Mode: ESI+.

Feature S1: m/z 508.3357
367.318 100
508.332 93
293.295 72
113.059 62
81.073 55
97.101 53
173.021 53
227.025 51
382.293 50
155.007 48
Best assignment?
Losses from the precursor: C2H8NO4P to 367.318. Small ions: 97.101 C7H13+. Retention 448 s.

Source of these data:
Study organism: Homo sapiens
Instrument: maXis
Preparation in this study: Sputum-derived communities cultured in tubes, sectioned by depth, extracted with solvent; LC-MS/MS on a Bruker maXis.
Material: sputum culture section
Treatment: tobramycin
Dataset: 3D WinCF Tubes
Tags: cystic fibrosis
